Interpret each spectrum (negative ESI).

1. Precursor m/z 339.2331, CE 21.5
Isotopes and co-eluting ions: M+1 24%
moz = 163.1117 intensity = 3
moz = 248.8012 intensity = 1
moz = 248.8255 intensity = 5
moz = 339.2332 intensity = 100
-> Composition C23H31O2-; not identified further. Eluted at 9.9 min.

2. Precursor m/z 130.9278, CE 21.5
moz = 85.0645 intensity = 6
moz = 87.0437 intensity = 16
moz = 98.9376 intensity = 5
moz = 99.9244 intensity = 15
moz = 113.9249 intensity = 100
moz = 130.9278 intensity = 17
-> Reads as inorganic or metal-containing ion. Confidence 0.80. Eluted at 9.9 min.

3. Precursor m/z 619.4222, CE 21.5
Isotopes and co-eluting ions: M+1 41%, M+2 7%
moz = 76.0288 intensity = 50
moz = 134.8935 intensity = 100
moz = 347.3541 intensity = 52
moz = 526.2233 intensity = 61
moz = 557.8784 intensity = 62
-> Tentative composition C36H59O8-. Some main peaks are unassigned, so the spectrum may be mixed. Eluted at 9.9 min.

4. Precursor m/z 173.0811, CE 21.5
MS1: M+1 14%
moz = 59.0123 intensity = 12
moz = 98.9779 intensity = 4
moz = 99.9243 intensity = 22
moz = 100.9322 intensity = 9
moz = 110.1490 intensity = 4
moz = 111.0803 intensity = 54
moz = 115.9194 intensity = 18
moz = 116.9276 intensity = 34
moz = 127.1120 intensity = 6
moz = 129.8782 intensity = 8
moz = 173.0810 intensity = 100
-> Reads as inorganic or metal-containing ion. This scan alone may not settle the call. Confidence 0.78. Eluted at 9.9 min.

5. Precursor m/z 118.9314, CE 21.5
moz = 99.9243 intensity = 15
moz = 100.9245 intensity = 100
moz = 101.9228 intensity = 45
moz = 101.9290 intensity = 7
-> Reads as inorganic or metal-containing ion. Confidence 0.80. The spectrum may be mixed. Eluted at 9.9 min.

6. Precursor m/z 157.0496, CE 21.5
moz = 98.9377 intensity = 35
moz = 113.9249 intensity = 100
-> Reads as inorganic or metal-containing ion. Confidence 0.80. The spectrum may be mixed. Eluted at 9.9 min.

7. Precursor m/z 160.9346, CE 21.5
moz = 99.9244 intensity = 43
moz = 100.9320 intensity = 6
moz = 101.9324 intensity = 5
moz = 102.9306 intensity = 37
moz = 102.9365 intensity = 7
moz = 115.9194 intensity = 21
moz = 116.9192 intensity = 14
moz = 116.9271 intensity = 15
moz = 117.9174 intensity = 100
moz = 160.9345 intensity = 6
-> Reads as inorganic or metal-containing ion. Confidence 0.80. The spectrum may be mixed. Eluted at 9.9 min.

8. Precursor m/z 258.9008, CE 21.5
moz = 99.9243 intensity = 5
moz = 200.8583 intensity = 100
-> Reads as inorganic or metal-containing ion. This scan alone may not settle the call. Confidence 0.78. Eluted at 9.9 min.

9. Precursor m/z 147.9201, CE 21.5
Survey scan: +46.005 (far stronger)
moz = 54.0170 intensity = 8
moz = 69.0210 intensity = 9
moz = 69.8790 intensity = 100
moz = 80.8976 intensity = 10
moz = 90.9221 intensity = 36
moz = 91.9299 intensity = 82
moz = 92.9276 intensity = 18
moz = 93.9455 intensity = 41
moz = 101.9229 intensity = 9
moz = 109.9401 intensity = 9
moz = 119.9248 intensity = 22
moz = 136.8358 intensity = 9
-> Reads as inorganic or metal-containing ion. Confidence 0.80. Eluted at 9.9 min.

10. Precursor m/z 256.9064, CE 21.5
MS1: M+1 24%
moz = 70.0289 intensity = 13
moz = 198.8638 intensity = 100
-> Reads as inorganic or metal-containing ion. This scan alone may not settle the call. Confidence 0.78. Eluted at 9.9 min.

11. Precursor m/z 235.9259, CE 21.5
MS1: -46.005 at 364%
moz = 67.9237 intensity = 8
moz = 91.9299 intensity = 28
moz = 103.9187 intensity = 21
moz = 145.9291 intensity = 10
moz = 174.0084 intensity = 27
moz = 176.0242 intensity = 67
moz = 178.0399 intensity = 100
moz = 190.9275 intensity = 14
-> Reads as inorganic or metal-containing ion. This scan alone may not settle the call. Confidence 0.78. Eluted at 9.9 min.

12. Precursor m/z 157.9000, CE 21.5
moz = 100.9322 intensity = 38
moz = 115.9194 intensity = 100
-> Reads as inorganic or metal-containing ion. Confidence 0.80. Eluted at 9.9 min.

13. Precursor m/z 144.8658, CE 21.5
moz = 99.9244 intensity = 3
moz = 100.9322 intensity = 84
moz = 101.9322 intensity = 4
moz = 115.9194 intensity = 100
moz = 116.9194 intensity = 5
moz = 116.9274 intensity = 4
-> Reads as inorganic or metal-containing ion. Confidence 0.80. The spectrum may be mixed. Eluted at 9.9 min.

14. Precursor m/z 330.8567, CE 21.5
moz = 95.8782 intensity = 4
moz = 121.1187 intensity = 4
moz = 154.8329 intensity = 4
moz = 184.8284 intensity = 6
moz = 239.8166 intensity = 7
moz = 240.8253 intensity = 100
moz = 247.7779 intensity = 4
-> Reads as inorganic or metal-containing ion. This scan alone may not settle the call. Confidence 0.78. Eluted at 9.9 min.

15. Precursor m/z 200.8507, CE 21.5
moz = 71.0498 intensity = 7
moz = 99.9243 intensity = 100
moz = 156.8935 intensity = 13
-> Reads as inorganic or metal-containing ion. This scan alone may not settle the call. Confidence 0.77. The spectrum may be mixed. Eluted at 9.9 min.

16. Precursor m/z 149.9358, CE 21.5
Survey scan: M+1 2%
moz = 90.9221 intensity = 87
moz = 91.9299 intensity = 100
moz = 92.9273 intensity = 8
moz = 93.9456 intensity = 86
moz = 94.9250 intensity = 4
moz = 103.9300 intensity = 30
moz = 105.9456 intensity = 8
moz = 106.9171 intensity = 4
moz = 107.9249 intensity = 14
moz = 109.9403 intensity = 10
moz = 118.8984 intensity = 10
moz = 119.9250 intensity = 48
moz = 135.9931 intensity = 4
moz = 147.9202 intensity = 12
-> Reads as inorganic or metal-containing ion. Confidence 0.80. Eluted at 9.9 min.

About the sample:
Source: Solanum lycopersicum
Instrument: Thermo Q Exactive Plus Orbitrap
Extract: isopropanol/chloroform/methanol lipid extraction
Method: C30 reversed phase, negative mode
Treatment: control (no waterlogging)
Strain: Moneymaker
Material: roots
Run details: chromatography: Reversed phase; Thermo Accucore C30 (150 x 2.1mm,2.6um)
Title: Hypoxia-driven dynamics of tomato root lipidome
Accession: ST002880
